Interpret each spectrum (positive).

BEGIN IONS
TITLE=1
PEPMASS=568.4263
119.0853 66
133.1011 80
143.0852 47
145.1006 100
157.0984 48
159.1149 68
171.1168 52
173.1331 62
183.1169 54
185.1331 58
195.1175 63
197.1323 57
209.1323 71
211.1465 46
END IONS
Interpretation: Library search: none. No formula scored well. Fragments with one fitting formula: 145.1006 C11H13+, 133.1011 C10H13+, 119.0853 C9H11+. RT 9.5 min.

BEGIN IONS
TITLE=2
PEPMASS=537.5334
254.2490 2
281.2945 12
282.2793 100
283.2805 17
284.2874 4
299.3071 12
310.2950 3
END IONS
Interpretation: Tentatively N-[2-(hexadecanoylamino)ethyl]hexadecanamide, CCCCCCCCCCCCCCCC(=O)NCCNC(=O)CCCCCCCCCCCCCCC or a related isomer (C34H68N2O2, [M+H]+). Likely class: Fatty Acyls. RT 10.2 min.
Structure candidates for C34H68N2O2 [M+H]+, most likely first: N-[2-(hexadecanoylamino)ethyl]hexadecanamide, CCCCCCCCCCCCCCCC(=O)NCCNC(=O)CCCCCCCCCCCCCCC: 0.67 | none of these: 0.33

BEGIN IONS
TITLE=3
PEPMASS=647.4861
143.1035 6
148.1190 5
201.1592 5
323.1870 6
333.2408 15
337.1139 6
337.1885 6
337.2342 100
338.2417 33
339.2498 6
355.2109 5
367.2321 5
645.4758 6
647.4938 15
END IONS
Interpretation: Ion formula probably C37H68NaO7+. Another ion of the same compound would help confirm this. RT 8.7 min.

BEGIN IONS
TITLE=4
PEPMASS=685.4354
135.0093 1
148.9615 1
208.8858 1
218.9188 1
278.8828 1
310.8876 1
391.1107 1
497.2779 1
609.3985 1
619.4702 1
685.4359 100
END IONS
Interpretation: Ion formula probably C42H63NaO4P+. Another ion of the same compound would help confirm this. RT 11.7 min.

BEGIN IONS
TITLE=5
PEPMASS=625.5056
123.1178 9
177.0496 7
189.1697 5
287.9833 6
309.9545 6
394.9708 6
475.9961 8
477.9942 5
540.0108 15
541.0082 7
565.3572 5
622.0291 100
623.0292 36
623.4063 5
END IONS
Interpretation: Ion formula probably C37H69O7+. Another ion of the same compound would help confirm this. Some main peaks are unassigned, so the spectrum may be mixed. RT 8.8 min.

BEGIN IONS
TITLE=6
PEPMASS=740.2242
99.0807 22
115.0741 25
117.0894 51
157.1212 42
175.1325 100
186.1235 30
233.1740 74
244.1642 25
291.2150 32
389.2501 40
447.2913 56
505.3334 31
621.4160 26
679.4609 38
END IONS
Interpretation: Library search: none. No formula scored well. Fragments with one fitting formula: 99.0807 C6H11O+. RT 10.6 min.

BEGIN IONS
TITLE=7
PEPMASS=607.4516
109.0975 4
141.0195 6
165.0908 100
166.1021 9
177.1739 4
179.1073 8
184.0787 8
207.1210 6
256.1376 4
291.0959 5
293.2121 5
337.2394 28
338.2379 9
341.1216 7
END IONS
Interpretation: Ion formula probably C34H64NaO7+. A better scan would help confirm this. RT 7.6 min.

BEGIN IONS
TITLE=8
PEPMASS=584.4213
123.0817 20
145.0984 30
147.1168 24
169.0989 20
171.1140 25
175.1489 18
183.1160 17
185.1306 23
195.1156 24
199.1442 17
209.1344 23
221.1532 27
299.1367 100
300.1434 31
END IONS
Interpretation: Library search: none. No formula scored well. Fragments with one fitting formula: 147.1168 C11H15+. RT 9.1 min.

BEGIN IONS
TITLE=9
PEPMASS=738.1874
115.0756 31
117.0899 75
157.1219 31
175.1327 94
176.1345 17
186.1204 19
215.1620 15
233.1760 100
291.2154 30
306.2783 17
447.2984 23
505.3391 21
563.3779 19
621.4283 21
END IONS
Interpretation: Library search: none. No formula scored well. Fragments with one fitting formula: 115.0756 C6H11O2+. RT 10.6 min.

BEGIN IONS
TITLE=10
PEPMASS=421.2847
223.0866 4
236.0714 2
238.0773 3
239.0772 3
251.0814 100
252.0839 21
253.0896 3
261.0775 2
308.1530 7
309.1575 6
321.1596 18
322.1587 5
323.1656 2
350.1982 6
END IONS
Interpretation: Likely formula C27H36N2O2 ([M+H]+, ion C27H37N2O2+). A better scan would help confirm this. RT 10.0 min.
Structure candidates for C27H36N2O2 [M+H]+, most likely first: 1-(2-ethylhexylamino)-4-(pentylamino)anthracene-9,10-dione, CCCCCNc1ccc(NCC(CC)CCCC)c2c1C(=O)c1ccccc1C2=O: 0.09 | CCCCCCCCNc1ccc(NCCCCC)c2c1C(=O)c1ccccc1C2=O (in silico): 0.07 | none of these: 0.84

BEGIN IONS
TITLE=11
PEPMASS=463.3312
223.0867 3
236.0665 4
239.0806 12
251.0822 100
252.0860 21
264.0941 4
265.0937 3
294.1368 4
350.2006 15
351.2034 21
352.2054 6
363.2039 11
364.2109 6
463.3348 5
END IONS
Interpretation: Tentatively 1,4-bis(octylamino)anthracene-9,10-dione, CCCCCCCCNc1ccc(NCCCCCCCC)c2c1C(=O)c1ccccc1C2=O or a related isomer (C30H42N2O2, [M+H]+). Likely class: Anthracenes. A better scan would help confirm this. RT 10.7 min.
Structure candidates for C30H42N2O2 [M+H]+, most likely first: 1,4-bis(2-ethylhexylamino)anthracene-9,10-dione, CCCCC(CC)CNc1ccc(NCC(CC)CCCC)c2c1C(=O)c1ccccc1C2=O: 0.30 | 1,4-bis(octylamino)anthracene-9,10-dione, CCCCCCCCNc1ccc(NCCCCCCCC)c2c1C(=O)c1ccccc1C2=O: 0.14 | none of these: 0.56

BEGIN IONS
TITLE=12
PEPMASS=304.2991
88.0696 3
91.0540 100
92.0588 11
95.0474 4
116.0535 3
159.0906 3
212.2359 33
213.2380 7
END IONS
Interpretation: Benzododecinium, CCCCCCCCCCCC[N+](C)(C)Cc1ccccc1 or a close isomer (C21H38N, [M]+). Likely class: Benzene and substituted derivatives. A better scan would help confirm this. RT 7.7 min.
Structure candidates for C21H38N [M]+, most likely first: Benzododecinium, CCCCCCCCCCCC[N+](C)(C)Cc1ccccc1: 0.90 | none of these: 0.10

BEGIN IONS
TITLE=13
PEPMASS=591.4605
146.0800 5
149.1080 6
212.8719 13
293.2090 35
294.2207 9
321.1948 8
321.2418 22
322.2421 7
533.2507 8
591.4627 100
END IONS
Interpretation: Ion formula probably C34H64NaO6+. A better scan would help confirm this. RT 8.5 min.

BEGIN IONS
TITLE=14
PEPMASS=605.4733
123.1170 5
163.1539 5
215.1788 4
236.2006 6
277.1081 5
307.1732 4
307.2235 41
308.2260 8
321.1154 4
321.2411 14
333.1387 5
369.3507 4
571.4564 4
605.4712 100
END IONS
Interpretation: Ion formula probably C35H66NaO6+. A better scan would help confirm this. RT 9.4 min.

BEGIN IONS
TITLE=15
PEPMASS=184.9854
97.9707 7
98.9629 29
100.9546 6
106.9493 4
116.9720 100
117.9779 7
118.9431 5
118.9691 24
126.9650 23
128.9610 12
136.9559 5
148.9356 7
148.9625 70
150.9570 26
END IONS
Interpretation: Likely inorganic or metal-containing ion. RT 13.7 min.

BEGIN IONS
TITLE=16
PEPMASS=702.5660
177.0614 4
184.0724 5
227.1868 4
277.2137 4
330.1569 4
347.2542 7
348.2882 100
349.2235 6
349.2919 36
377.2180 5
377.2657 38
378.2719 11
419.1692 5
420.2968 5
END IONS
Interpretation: Ion formula probably C43H76NO6+. A better scan would help confirm this. RT 7.9 min.

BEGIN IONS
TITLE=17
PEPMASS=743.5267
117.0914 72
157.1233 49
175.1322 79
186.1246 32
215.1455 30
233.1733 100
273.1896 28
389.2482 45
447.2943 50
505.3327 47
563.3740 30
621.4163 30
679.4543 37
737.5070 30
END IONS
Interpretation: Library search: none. No formula scored well. Fragments with one fitting formula: 157.1233 C9H17O2+, 117.0914 C6H13O2+. RT 10.6 min.

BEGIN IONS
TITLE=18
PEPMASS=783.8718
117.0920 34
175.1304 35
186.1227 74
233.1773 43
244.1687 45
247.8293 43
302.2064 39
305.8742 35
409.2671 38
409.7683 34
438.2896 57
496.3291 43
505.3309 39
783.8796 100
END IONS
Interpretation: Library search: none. No formula scored well. Fragments with one fitting formula: 117.0920 C6H13O2+. RT 12.6 min.

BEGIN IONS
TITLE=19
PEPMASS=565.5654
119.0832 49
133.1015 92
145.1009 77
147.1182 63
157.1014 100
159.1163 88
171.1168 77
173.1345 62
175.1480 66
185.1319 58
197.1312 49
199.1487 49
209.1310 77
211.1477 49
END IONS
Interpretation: Composition C36H73N2O2+; not identified further. A better scan would help confirm this. RT 9.7 min.

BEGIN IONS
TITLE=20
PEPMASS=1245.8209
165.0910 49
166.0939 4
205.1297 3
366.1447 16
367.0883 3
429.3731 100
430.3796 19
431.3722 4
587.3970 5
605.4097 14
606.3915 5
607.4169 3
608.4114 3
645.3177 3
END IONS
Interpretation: Ion formula probably C70H117O18+. RT 7.5 min.

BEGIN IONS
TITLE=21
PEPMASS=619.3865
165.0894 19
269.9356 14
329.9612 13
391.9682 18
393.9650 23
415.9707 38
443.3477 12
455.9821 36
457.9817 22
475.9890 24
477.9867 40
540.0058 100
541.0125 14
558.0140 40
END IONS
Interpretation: Ion formula probably C35H55O9+. A better scan would help confirm this. Some main peaks are unassigned, so the spectrum may be mixed. RT 7.6 min.

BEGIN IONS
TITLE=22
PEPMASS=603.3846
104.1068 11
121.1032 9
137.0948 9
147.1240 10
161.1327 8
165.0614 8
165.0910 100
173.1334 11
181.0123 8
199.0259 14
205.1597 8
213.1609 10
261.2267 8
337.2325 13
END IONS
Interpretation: Ion formula probably C35H55O8+. A better scan would help confirm this. RT 7.6 min.

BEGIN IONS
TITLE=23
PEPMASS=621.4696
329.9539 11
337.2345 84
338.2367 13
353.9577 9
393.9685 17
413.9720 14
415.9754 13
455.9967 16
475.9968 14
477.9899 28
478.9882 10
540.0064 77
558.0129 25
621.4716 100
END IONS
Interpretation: Ion formula probably C35H66NaO7+. A better scan would help confirm this. Some main peaks are unassigned, so the spectrum may be mixed. RT 8.4 min.

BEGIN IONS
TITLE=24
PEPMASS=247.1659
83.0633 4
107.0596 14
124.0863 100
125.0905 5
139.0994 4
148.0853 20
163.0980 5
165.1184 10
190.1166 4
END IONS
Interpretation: Ion formula probably C12H19N6+. The call may need more than this one scan. RT 13.4 min.

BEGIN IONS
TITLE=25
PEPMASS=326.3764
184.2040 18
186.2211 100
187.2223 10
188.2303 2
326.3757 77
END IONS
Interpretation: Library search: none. Candidate ion formulas, none certain: C22H48N+ (score 0.61, explains 47%). RT 12.7 min.

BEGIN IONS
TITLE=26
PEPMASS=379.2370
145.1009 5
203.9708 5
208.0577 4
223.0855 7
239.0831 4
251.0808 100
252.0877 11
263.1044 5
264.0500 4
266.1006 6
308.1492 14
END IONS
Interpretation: Tentatively 1,4-bis(pentylamino)anthracene-9,10-dione, CCCCCNc1ccc(NCCCCC)c2c1C(=O)c1ccccc1C2=O or a related isomer (C24H30N2O2, [M+H]+). Likely class: Anthracenes. A better scan would help confirm this. RT 9.2 min.
Structure candidates for C24H30N2O2 [M+H]+, most likely first: 1,4-bis(pentylamino)anthracene-9,10-dione, CCCCCNc1ccc(NCCCCC)c2c1C(=O)c1ccccc1C2=O: 0.36 | 1,5-bis(pentylamino)anthracene-9,10-dione, CCCCCNc1cccc2c1C(=O)c1cccc(NCCCCC)c1C2=O: 0.04 | none of these: 0.60

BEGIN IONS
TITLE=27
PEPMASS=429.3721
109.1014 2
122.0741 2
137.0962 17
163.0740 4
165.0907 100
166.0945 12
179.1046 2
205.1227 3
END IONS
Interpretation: Likely formula C29H48O2 ([M+H]+, ion C29H49O2+). Likely class: Prenol lipids. RT 7.5 min.
Structure candidates for C29H48O2 [M+H]+, most likely first: Cc1c(C)c2c(c(C)c1O)CCC(C)(C=CCC(C)CCCC(C)CCCC(C)C)O2: 0.19 | Cc1c(C)c2c(c(C)c1O)CCC(C)(CCCC(C)CCCC(C)CCC1CC1C)O2: 0.05 | C=C(C)C(CCC(C)CCCC(C)C)CCC1(C)CCc2c(C)c(O)c(C)c(C)c2O1: 0.04 | CCCCCCCCCCCCCC=CCC1(C)CCc2c(C)c(O)c(C)c(C)c2O1: 0.03 | none of these: 0.69

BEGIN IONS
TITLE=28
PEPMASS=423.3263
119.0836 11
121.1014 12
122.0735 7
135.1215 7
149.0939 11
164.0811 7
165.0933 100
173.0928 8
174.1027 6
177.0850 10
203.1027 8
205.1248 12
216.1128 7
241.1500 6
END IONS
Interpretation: Composition C29H43O2+; not identified further. A better scan would help confirm this. Some main peaks are unassigned, so the spectrum may be mixed. RT 9.8 min.

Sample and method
Sample origin: Mus musculus
Acquired on: maXis
Preparation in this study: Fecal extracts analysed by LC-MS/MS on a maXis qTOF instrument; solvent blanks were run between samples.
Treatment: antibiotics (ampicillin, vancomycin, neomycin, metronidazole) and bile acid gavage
Material: feces
Method: maXis qTOF, LC-MS/MS
Title: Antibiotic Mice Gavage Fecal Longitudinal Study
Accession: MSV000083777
